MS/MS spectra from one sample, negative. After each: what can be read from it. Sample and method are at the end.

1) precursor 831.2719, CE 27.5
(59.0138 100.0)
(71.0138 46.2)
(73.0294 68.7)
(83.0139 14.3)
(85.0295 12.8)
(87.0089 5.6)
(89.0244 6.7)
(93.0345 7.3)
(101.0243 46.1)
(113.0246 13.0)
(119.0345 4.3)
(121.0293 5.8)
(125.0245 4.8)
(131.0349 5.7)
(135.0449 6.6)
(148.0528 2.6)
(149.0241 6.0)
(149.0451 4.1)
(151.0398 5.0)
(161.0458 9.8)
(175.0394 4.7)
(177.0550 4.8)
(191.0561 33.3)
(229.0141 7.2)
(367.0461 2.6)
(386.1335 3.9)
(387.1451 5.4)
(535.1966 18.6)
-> Small ions: 161.0458 C6H9O5-, 131.0349 C5H7O4-, 113.0246 C5H5O3-, 101.0243 C4H5O3-, 93.0345 C6H5O-, 89.0244 C3H5O3-, 87.0089 C3H3O3-, 85.0295 C4H5O2-, 83.0139 C4H3O2-, 73.0294 C3H5O2-, 71.0138 C3H3O2-, 59.0138 C2H3O2-.

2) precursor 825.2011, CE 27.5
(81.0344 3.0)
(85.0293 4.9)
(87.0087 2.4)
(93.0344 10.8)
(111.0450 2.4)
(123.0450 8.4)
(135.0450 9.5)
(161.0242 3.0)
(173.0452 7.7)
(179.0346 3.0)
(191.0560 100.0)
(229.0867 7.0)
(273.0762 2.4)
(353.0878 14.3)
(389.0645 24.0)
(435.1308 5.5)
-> Small ions: 123.0450 C7H7O2-, 93.0344 C6H5O-.

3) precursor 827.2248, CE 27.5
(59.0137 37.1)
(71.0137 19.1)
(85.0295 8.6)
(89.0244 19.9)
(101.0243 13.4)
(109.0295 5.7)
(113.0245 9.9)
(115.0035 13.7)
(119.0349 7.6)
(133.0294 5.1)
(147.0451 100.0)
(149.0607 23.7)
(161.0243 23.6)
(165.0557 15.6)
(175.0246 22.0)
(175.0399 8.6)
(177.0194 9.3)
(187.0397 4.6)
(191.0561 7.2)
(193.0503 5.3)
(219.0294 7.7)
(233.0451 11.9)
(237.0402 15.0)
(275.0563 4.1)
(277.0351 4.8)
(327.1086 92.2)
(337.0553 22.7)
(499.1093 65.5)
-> Best ion formula, uncertain: C36H43O22-. Estimated probability 0.59.
Annotated peaks: 499.1093 = C21H23O14-; 337.0553 = C15H13O9-; 327.1086 = C15H19O8-; 277.0351 = C13H9O7-; 275.0563 = C14H11O6-; 237.0402 = C11H9O6-; 233.0451 = C12H9O5-; 219.0294 = C11H7O5-; 193.0503 = C10H9O4-; 191.0561 = C7H11O6-; 187.0397 = C11H7O3-; 177.0194 = C9H5O4-; 175.0399 = C10H7O3-; 175.0246 = C6H7O6-; 165.0557 = C9H9O3-; 161.0243 = C9H5O3-; 149.0607 = C9H9O2-; 147.0451 = C9H7O2-; 133.0294 = C8H5O2-; 119.0349 = C4H7O4-; 115.0035 = C4H3O4-; 113.0245 = C5H5O3-; 109.0295 = C6H5O2-; 101.0243 = C4H5O3-; 89.0244 = C3H5O3-; 85.0295 = C4H5O2-; 71.0137 = C3H3O2-; 59.0137 = C2H3O2-

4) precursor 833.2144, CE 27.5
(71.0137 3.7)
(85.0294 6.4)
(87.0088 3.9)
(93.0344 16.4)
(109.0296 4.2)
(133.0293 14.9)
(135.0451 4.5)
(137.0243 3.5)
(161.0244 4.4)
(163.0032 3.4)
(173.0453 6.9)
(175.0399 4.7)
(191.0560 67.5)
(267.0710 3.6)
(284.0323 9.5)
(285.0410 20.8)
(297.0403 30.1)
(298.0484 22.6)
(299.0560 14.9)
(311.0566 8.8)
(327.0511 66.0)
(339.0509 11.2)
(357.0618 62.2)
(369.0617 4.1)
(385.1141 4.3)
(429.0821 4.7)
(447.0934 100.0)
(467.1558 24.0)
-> Best ion formula, uncertain: C38H41O21-. Estimated probability 0.70.
Annotated peaks: 467.1558 = C22H27O11-; 447.0934 = C21H19O11-; 429.0821 = C21H17O10-; 385.1141 = C17H21O10-; 369.0617 = C19H13O8-; 357.0618 = C18H13O8-; 339.0509 = C18H11O7-; 327.0511 = C17H11O7-; 311.0566 = C17H11O6-; 299.0560 = C16H11O6-; 298.0484 = C16H10O6-•; 297.0403 = C16H9O6-; 285.0410 = C15H9O6-; 191.0560 = C7H11O6-; 175.0399 = C10H7O3-; 173.0453 = C7H9O5-; 161.0244 = C9H5O3-; 135.0451 = C8H7O2-; 133.0293 = C8H5O2-; 109.0296 = C6H5O2-; 93.0344 = C6H5O-; 85.0294 = C4H5O2-

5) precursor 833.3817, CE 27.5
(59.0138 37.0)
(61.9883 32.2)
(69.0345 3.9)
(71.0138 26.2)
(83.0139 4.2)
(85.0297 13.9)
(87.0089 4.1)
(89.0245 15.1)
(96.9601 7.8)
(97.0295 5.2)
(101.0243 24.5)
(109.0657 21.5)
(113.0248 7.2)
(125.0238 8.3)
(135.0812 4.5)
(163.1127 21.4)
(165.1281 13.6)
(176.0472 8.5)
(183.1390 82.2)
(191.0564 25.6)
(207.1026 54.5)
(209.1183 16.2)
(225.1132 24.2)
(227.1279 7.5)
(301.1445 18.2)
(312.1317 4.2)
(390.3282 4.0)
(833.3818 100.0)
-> Small ions: 165.1281 C11H17O-, 163.1127 C11H15O-, 135.0812 C9H11O-, 113.0248 C5H5O3-, 109.0657 C7H9O-, 101.0243 C4H5O3-, 97.0295 C5H5O2-, 89.0245 C3H5O3-, 85.0297 C4H5O2-, 83.0139 C4H3O2-, 71.0138 C3H3O2-, 59.0138 C2H3O2-. Commonly read as 89.0245 (lactate), though other structures fit.

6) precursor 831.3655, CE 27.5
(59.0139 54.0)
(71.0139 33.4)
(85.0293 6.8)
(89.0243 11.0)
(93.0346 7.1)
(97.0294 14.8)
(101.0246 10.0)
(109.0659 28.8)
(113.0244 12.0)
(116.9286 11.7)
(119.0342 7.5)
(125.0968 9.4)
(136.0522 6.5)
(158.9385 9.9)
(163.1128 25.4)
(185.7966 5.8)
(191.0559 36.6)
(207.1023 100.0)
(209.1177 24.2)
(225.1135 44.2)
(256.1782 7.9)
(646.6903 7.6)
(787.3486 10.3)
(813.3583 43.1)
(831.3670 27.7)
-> Small ions: 163.1128 C11H15O-, 125.0968 C8H13O-, 113.0244 C5H5O3-, 109.0659 C7H9O-, 101.0246 C4H5O3-, 97.0294 C5H5O2-, 93.0346 C6H5O-, 89.0243 C3H5O3-, 85.0293 C4H5O2-, 71.0139 C3H3O2-, 59.0139 C2H3O2-.

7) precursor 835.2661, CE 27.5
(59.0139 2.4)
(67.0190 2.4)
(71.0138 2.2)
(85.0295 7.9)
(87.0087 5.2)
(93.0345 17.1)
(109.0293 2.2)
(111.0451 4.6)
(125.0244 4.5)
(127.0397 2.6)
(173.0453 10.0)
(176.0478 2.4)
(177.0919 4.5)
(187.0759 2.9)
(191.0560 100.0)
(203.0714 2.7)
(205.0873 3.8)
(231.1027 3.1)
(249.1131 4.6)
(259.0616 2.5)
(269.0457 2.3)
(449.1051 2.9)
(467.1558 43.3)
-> Small ions: 173.0453 C7H9O5-, 93.0345 C6H5O-, 87.0087 C3H3O3-, 85.0295 C4H5O2-. Commonly read as 93.0345 (phenolate), though other structures fit.

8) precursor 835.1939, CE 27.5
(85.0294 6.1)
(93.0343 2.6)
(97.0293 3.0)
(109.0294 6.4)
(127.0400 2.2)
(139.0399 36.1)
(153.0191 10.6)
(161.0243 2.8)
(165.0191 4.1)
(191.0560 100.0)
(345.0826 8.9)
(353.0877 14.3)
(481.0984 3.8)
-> Best ion formula, uncertain: C37H39O22-. Estimated probability 0.51.
Annotated peaks: 353.0877 = C16H17O9-; 345.0826 = C14H17O10-; 191.0560 = C7H11O6-; 165.0191 = C8H5O4-; 153.0191 = C7H5O4-; 139.0399 = C7H7O3-; 109.0294 = C6H5O2-; 85.0294 = C4H5O2-

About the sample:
Source given for the study: Nerium oleander
Instrument: Q Exactive
Study: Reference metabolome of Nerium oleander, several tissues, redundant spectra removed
